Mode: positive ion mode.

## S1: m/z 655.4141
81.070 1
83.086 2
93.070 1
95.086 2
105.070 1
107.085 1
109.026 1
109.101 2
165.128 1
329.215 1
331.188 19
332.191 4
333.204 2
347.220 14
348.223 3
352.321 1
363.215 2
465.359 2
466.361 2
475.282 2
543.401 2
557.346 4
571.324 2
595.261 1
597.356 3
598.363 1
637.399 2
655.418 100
By mass alone: 165.128 C11H17O+, 109.101 C8H13+, 107.085 C8H11+, 105.070 C8H9+, 95.086 C7H11+, 93.070 C7H9+, 83.086 C6H11+, 81.070 C6H9+. No formula scored well. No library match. Retention time: 333 s.

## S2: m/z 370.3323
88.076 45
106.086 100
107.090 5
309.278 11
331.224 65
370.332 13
Likely the lipid FA 18:1 amide of diethanolamine (C22H43NO3, [M+H]+). Retention time: 333 s.
Peak formulas, by exact mass: 88.076 C4H10NO+; 106.086 C4H12NO2+; 309.278 C20H37O2+ (loss of C2H7NO); 370.332 C22H44NO3+ (precursor)

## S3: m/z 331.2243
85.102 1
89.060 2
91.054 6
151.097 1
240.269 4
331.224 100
A weak lead: FA 18:3;O methyl ester, C19H32O3, [M+Na]+. Another ion of the same compound would help confirm this. Retention time: 333 s.
Peak formulas, by exact mass: 91.054 C7H7+; 331.224 C19H32NaO3+ (precursor)

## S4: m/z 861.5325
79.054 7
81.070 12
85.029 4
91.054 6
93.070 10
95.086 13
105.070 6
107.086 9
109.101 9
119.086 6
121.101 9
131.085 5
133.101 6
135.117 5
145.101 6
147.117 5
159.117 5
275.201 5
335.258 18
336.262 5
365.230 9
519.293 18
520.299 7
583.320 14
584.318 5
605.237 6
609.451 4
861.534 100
C46H78NaO13+; most likely C46H78O13 as [M+Na]+. No structure assigned. This scan alone may not settle the call. Retention time: 333 s.
Peak formulas, by exact mass: 79.054 C6H7+; 81.070 C6H9+; 85.029 C4H5O2+; 91.054 C7H7+; 93.070 C7H9+; 95.086 C7H11+; 105.070 C8H9+; 107.086 C8H11+; 109.101 C8H13+; 119.086 C9H11+; 131.085 C10H11+; 133.101 C10H13+; 135.117 C10H15+; 145.101 C11H13+; 147.117 C11H15+; 159.117 C12H15+; 275.201 C18H27O2+; 335.258 C21H35O3+; 365.230 C19H34NaO5+; 861.534 C46H78NaO13+ (precursor)

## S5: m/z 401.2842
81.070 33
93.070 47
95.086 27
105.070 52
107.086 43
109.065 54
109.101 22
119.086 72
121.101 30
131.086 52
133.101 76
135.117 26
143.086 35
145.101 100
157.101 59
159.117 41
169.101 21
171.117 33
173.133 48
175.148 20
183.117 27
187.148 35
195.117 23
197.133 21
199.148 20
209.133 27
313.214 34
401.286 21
Candidate ion formulas, none certain: C29H37O+ 0.87. If C29H37O+: fragment formulas: 209.133 C16H17+, 199.148 C15H19+, 197.133 C15H17+, 195.117 C15H15+, 187.148 C14H19+, 183.117 C14H15+, 175.148 C13H19+, 173.133 C13H17+, 171.117 C13H15+, 169.101 C13H13+, 159.117 C12H15+, 157.101 C12H13+, 145.101 C11H13+, 143.086 C11H11+, 135.117 C10H15+, 133.101 C10H13+, 131.086 C10H11+, 119.086 C9H11+, 109.101 C8H13+, 109.065 C7H9O+, 107.086 C8H11+, 105.070 C8H9+, 95.086 C7H11+, 93.070 C7H9+, 81.070 C6H9+. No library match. Retention time: 334 s.

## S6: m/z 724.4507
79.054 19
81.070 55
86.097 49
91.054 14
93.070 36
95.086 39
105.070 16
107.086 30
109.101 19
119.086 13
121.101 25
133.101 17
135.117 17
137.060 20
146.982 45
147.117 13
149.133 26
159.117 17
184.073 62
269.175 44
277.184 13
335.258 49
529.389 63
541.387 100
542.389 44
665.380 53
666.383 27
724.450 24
By mass alone: 159.117 C12H15+, 149.133 C11H17+, 147.117 C11H15+, 135.117 C10H15+, 133.101 C10H13+, 119.086 C9H11+, 109.101 C8H13+, 107.086 C8H11+, 105.070 C8H9+, 95.086 C7H11+, 93.070 C7H9+, 91.054 C7H7+, 86.097 C5H12N+, 81.070 C6H9+, 79.054 C6H7+. No formula scored well. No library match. Retention time: 334 s.

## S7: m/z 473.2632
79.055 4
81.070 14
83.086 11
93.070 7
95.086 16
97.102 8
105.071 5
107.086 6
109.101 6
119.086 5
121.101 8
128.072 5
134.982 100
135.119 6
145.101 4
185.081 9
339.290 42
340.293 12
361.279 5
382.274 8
Tentatively CCCCCCCCC=CCCCCCCCC(=O)OCC(O)COP(=O)(O)OC or a related isomer (C22H43O7P, [M+Na]+). Retention time: 334 s.
Structure candidates for C22H43O7P [M+Na]+, most likely first: CCCCCCCCC=CCCCCCCCC(=O)OCC(O)COP(=O)(O)OC: 0.36; CCCCCCCCC=CCCCCCCCC(=O)OC(CO)COP(=O)(O)OC: 0.16; not listed: 0.48
Peak formulas, by exact mass: 79.055 C6H7+; 81.070 C6H9+; 83.086 C6H11+; 93.070 C7H9+; 95.086 C7H11+; 107.086 C8H11+; 109.101 C8H13+; 119.086 C9H11+; 134.982 CH5NaO4P+; 145.101 C11H13+; 185.081 C9H13O4+; 339.290 C21H39O3+ (loss of CH4NaO4P)

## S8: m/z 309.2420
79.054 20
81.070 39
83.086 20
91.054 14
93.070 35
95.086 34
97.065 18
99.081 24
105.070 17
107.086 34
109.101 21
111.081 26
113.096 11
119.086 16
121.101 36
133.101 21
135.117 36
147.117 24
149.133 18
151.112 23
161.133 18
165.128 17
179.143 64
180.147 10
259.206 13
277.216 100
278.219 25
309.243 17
Likely the lipid FA 18:3;O methyl ester (C19H32O3, [M+H]+). Retention time: 334 s.
Peak formulas, by exact mass: 79.054 C6H7+; 81.070 C6H9+; 83.086 C6H11+; 91.054 C7H7+; 93.070 C7H9+; 95.086 C7H11+; 97.065 C6H9O+; 99.081 C6H11O+; 105.070 C8H9+; 107.086 C8H11+; 109.101 C8H13+; 111.081 C7H11O+ (loss of C12H22O2); 113.096 C7H13O+ (loss of C12H20O2); 119.086 C9H11+ (loss of C10H22O3); 133.101 C10H13+ (loss of C9H20O3); 135.117 C10H15+ (loss of C9H18O3); 147.117 C11H15+ (loss of C8H18O3); 149.133 C11H17+ (loss of C8H16O3); 151.112 C10H15O+ (loss of C9H18O2); 161.133 C12H17+ (loss of C7H16O3); 165.128 C11H17O+ (loss of C8H16O2); 179.143 C12H19O+ (loss of C7H14O2); 259.206 C18H27O+ (loss of CH6O2); 277.216 C18H29O2+ (loss of CH4O); 309.243 C19H33O3+ (precursor)

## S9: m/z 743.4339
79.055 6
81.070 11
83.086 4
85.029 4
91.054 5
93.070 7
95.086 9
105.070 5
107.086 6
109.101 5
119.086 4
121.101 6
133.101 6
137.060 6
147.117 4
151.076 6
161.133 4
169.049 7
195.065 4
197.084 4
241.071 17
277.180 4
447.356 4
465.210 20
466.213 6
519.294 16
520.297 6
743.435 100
By mass alone: 161.133 C12H17+, 147.117 C11H15+, 133.101 C10H13+, 119.086 C9H11+, 109.101 C8H13+, 107.086 C8H11+, 105.070 C8H9+, 95.086 C7H11+, 93.070 C7H9+, 91.054 C7H7+, 85.029 C4H5O2+, 83.086 C6H11+, 81.070 C6H9+, 79.055 C6H7+. Commonly read as 91.054 (benzyl or tropylium), though other structures fit. No formula scored well. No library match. Retention time: 336 s.

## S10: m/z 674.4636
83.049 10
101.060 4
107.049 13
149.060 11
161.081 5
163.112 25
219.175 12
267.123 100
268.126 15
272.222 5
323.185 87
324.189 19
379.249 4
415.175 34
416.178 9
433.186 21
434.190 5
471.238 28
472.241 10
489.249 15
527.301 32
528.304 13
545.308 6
[M+NH4]+ of C39H60O8, probably CC(C)(C)c1cc(CCC(=O)OCC(CO)(CO)COC(=O)CCc2cc(C(C)(C)C)c(O)c(C(C)(C)C)c2)cc(C(C)(C)C)c1O. Likely class: Benzene and substituted derivatives. Retention time: 337 s.
Structure candidates for C39H60O8 [M+NH4]+, most likely first: CC(C)(C)c1cc(CCC(=O)OCC(CO)(CO)COC(=O)CCc2cc(C(C)(C)C)c(O)c(C(C)(C)C)c2)cc(C(C)(C)C)c1O: 0.76; not listed: 0.24
Peak formulas, by exact mass: 83.049 C5H7O+; 101.060 C5H9O2+; 107.049 C7H7O+ hydroxybenzyl; 149.060 C9H9O2+; 161.081 C7H13O4+; 163.112 C11H15O+; 219.175 C15H23O+ (*Cc1cc(C(C)(C)C)c(O)c(C(C)(C)C)c1); 267.123 C14H19O5+; 272.222 C15H30NO3+; 323.185 C18H27O5+; 379.249 C22H35O5+; 433.186 C23H29O8+; 489.249 C27H37O8+ (loss of C12H27N); 545.308 C31H45O8+ (loss of C8H19N)

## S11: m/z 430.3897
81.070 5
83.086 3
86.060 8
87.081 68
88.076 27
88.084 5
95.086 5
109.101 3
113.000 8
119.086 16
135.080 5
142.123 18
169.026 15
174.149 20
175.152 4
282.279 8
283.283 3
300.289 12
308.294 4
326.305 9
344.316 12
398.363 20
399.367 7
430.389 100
Best ion formula, uncertain: C25H52NO4+. Retention time: 338 s.
Peak formulas, by exact mass: 81.070 C6H9+; 83.086 C6H11+; 86.060 C4H8NO+; 87.081 C5H11O+; 88.076 C4H10NO+; 95.086 C7H11+; 109.101 C8H13+; 119.086 C9H11+; 135.080 C9H11O+; 142.123 C8H16NO+; 174.149 C9H20NO2+; 282.279 C18H36NO+ (loss of C7H16O3); 300.289 C18H38NO2+ (loss of C7H14O2); 326.305 C20H40NO2+ (loss of C5H12O2); 344.316 C20H42NO3+ (loss of C5H10O); 398.363 C24H48NO3+ (loss of CH4O); 430.389 C25H52NO4+ (precursor)

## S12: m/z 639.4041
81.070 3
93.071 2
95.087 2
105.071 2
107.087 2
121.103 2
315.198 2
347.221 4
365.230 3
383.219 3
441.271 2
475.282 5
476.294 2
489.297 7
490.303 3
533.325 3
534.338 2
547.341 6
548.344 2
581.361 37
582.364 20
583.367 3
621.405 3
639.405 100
Best ion formula, uncertain: C40H56NaO5+. This scan alone may not settle the call. Retention time: 338 s.
Peak formulas, by exact mass: 81.070 C6H9+; 365.230 C19H34NaO5+; 383.219 C22H32NaO4+; 475.282 C29H40NaO4+ (loss of C11H16O); 489.297 C30H42NaO4+ (loss of C10H14O); 639.405 C40H56NaO5+ (precursor)

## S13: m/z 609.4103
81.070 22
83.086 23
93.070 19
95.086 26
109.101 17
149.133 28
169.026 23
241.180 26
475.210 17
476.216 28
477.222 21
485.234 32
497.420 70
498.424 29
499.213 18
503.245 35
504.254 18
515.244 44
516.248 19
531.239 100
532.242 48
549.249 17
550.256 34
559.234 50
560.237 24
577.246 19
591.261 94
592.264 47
By mass alone: 149.133 C11H17+, 109.101 C8H13+, 95.086 C7H11+, 93.070 C7H9+, 83.086 C6H11+, 81.070 C6H9+. No formula scored well. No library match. Retention time: 338 s.

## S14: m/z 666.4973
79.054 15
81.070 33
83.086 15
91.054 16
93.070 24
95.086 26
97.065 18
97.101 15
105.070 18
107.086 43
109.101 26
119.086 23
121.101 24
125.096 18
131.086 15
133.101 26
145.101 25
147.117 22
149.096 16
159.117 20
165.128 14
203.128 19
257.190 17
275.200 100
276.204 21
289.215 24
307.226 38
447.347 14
By mass alone: 165.128 C11H17O+, 159.117 C12H15+, 149.096 C10H13O+, 147.117 C11H15+, 145.101 C11H13+, 133.101 C10H13+, 131.086 C10H11+, 125.096 C8H13O+, 119.086 C9H11+, 109.101 C8H13+, 107.086 C8H11+, 105.070 C8H9+, 97.101 C7H13+, 97.065 C6H9O+, 95.086 C7H11+, 93.070 C7H9+, 91.054 C7H7+, 83.086 C6H11+, 81.070 C6H9+, 79.054 C6H7+. Commonly read as 91.054 (benzyl or tropylium), though other structures fit. Candidate ion formulas, none certain: C38H68NO8+ 0.16. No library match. Retention time: 339 s.

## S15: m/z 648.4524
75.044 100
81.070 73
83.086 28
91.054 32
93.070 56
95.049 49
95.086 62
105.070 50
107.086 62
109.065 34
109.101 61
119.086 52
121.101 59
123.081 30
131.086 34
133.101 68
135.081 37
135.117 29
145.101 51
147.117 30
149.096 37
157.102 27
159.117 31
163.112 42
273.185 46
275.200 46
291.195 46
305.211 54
By mass alone: 163.112 C11H15O+, 159.117 C12H15+, 157.102 C12H13+, 149.096 C10H13O+, 147.117 C11H15+, 145.101 C11H13+, 135.117 C10H15+, 135.081 C9H11O+, 133.101 C10H13+, 131.086 C10H11+, 123.081 C8H11O+, 119.086 C9H11+, 109.101 C8H13+, 109.065 C7H9O+, 107.086 C8H11+, 105.070 C8H9+, 95.086 C7H11+, 95.049 C6H7O+, 93.070 C7H9+, 91.054 C7H7+, 83.086 C6H11+, 81.070 C6H9+, 75.044 C3H7O2+. Commonly read as 91.054 (benzyl or tropylium), though other structures fit. Candidate ion formulas, none certain: C34H66NO8S+ 0.28. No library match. Retention time: 339 s.

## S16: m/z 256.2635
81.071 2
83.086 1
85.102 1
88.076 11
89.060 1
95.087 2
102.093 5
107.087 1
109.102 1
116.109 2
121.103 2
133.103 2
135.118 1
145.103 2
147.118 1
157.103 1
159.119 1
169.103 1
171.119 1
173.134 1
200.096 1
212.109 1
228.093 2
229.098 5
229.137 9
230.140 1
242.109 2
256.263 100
C16H34NO+; most likely C16H33NO as [M+H]+. No structure assigned. Retention time: 339 s.

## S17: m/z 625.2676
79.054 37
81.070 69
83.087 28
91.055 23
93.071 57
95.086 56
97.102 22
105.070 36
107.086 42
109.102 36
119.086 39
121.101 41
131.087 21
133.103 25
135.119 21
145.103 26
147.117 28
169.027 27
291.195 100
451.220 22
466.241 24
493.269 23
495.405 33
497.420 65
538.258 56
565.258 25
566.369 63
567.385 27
By mass alone: 147.117 C11H15+, 119.086 C9H11+, 107.086 C8H11+, 105.070 C8H9+, 95.086 C7H11+, 81.070 C6H9+, 79.054 C6H7+. No formula scored well. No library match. Retention time: 340 s.

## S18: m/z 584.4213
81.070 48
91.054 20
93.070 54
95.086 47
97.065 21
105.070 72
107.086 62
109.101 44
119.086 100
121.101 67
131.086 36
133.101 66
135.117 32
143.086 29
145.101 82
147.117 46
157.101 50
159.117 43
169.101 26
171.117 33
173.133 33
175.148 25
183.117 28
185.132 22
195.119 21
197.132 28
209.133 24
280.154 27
By mass alone: 173.133 C13H17+, 171.117 C13H15+, 169.101 C13H13+, 159.117 C12H15+, 157.101 C12H13+, 147.117 C11H15+, 145.101 C11H13+, 143.086 C11H11+, 135.117 C10H15+, 133.101 C10H13+, 131.086 C10H11+, 119.086 C9H11+, 109.101 C8H13+, 107.086 C8H11+, 105.070 C8H9+, 97.065 C6H9O+, 95.086 C7H11+, 93.070 C7H9+, 91.054 C7H7+, 81.070 C6H9+. Commonly read as 91.054 (benzyl or tropylium), though other structures fit. Candidate ion formulas, none certain: C38H54N3O2+ 0.12. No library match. Retention time: 341 s.

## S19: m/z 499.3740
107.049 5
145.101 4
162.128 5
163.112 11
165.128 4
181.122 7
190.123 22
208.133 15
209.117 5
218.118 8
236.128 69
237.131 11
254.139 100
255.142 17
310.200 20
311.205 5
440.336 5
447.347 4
Best ion formula, uncertain: C27H51N2O6+. Retention time: 341 s.
Peak formulas, by exact mass: 107.049 C7H7O+; 145.101 C11H13+; 162.128 C11H16N+; 163.112 C11H15O+; 165.128 C11H17O+; 181.122 C11H17O2+; 190.123 C12H16NO+; 208.133 C12H18NO2+; 209.117 C12H17O3+; 218.118 C13H16NO2+; 236.128 C13H18NO3+; 254.139 C13H20NO4+; 310.200 C17H28NO4+ (loss of C10H23NO2); 440.336 C25H46NO5+ (loss of C2H5NO)

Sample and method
Organism or sample type: Zea mays
MS platform: Q-Exactive
Preparation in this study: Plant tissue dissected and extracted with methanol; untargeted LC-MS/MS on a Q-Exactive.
Extract: methanol
Treatment: untreated control
Material: corn plant tissue
Study: Corn-Bacillus Interaction V
